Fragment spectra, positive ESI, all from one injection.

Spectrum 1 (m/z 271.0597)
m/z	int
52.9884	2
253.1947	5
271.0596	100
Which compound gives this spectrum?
Tentative composition C15H11O5+. This scan alone may not settle the call. It comes off at 250 s.

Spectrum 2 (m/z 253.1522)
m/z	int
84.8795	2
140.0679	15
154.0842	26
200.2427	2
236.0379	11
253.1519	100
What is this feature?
Tentative composition C11H22N2NaO3+. Estimated probability 0.60. It comes off at 159 s.
Peak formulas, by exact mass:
  253.1519: C11H22N2NaO3+ (precursor)
  154.0842: C6H13NNaO2+ (C5H9NO lost)
  140.0679: C5H11NNaO2+ (C6H11NO lost)

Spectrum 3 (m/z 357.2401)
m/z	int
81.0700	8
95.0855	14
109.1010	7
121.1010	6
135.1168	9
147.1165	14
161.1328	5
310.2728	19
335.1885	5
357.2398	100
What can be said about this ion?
Tentative composition C21H34NaO3+. This ion alone may not settle the call. Estimated probability 0.84. It comes off at 290 s.
Peak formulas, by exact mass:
  357.2398: C21H34NaO3+ (precursor)
  161.1328: C12H17+ (C9H17NaO3 lost)
  147.1165: C11H15+
  135.1168: C10H15+
  121.1010: C9H13+
  109.1010: C8H13+
  95.0855: C7H11+
  81.0700: C6H9+

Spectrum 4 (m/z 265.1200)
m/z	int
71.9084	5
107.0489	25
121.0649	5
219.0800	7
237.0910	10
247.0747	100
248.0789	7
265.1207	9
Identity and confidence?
Small ions: 121.0649 C8H9O+, 107.0489 C7H7O+. It comes off at 192 s.

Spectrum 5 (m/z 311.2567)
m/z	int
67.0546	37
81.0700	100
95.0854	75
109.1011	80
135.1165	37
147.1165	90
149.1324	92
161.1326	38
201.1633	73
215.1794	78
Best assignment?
Tentative composition C19H35O3+. This scan alone may not settle the call. Estimated probability 0.81. It comes off at 345 s.
Peak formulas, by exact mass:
  215.1794: C16H23+ (C3H12O3 lost)
  161.1326: C12H17+ (C7H18O3 lost)
  149.1324: C11H17+ (C8H18O3 lost)
  147.1165: C11H15+ (C8H20O3 lost)
  135.1165: C10H15+ (C9H20O3 lost)
  109.1011: C8H13+
  95.0854: C7H11+
  81.0700: C6H9+
  67.0546: C5H7+

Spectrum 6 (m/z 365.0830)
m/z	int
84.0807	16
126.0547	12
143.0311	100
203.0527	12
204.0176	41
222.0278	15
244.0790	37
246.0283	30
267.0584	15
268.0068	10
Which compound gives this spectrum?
Small ions: 126.0547 C6H8NO2+, 84.0807 C5H10N+. Often a marker: 84.0807 (lysine or pipecolate immonium); isomers are possible. It comes off at 17 s.

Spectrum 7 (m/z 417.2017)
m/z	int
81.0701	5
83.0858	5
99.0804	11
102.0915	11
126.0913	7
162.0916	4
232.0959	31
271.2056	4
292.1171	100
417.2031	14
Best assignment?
Ranked ion formulas (unconfirmed): C22H29N2O6+ (score 0.56, explains 81%). If right, neutral C22H28N2O6, [M+H]+. Under C22H29N2O6+: assigned ions: 292.1171 C15H18NO5+, 271.2056 C19H27O+, 232.0959 C13H14NO3+, 162.0916 C10H12NO+, 126.0913 C7H12NO+, 102.0915 C5H12NO+, 99.0804 C6H11O+, 83.0858 C6H11+, 81.0701 C6H9+. It comes off at 240 s.

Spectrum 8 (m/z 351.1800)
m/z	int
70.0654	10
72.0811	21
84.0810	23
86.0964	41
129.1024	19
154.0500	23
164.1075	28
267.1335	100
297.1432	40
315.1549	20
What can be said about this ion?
Small ions: 164.1075 C10H14NO+, 129.1024 C6H13N2O+, 86.0964 C5H12N+, 84.0810 C5H10N+, 72.0811 C4H10N+, 70.0654 C4H8N+. Often a marker: 86.0964 (leucine or isoleucine immonium), 84.0810 (lysine or pipecolate immonium); isomers are possible. It comes off at 27 s.

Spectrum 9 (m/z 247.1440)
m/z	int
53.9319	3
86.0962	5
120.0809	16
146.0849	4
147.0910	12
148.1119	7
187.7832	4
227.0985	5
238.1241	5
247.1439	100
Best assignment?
Tentative composition C14H19N2O2+. Estimated probability 0.71. It comes off at 147 s.
Peak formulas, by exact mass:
  247.1439: C14H19N2O2+ (precursor)
  148.1119: C10H14N+ (C4H5NO2 lost)
  147.0910: C9H11N2+ (C5H8O2 lost)
  120.0809: C8H10N+ (C6H9NO2 lost)
  86.0962: C5H12N+ (C9H7NO2 lost)

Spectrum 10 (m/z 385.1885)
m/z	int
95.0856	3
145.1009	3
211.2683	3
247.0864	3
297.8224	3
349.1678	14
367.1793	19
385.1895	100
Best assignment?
Mass differences fit H2O to 367.1793, 2 H2O to 349.1678. Small ions: 145.1009 C11H13+, 95.0856 C7H11+. Ranked ion formulas (unconfirmed): C25H25N2O2+ (score 0.30, explains 80%); C16H35O6P2+ (score 0.15, explains 80%). It comes off at 258 s.

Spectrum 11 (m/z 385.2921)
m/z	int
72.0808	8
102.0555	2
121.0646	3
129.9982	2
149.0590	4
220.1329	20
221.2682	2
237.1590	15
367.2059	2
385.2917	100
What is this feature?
Small ions: 121.0646 C8H9O+, 102.0555 C4H8NO2+, 72.0808 C4H10N+. It comes off at 211 s.

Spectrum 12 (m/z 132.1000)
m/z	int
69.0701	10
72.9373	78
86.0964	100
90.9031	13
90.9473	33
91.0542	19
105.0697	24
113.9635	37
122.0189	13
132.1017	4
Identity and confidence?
Ion C6H14NO2+, likely [M+H]+ of C6H13NO2; structure open. Much of the strong signal is not assigned to this ion. It comes off at 199 s.

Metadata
Organism or sample type: Mus musculus
Instrument: Q Exactive
Material: stool
Extract: methanol-water (1:1)
Treatment: BBS (control)
Latitude and longitude as deposited: 42.06 N, 87.67 W
Sleep: sleep deprivation
Time: surgery
Strain: C57BL/6N
Method: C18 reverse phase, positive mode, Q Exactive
Title: ONR Primary - Stool
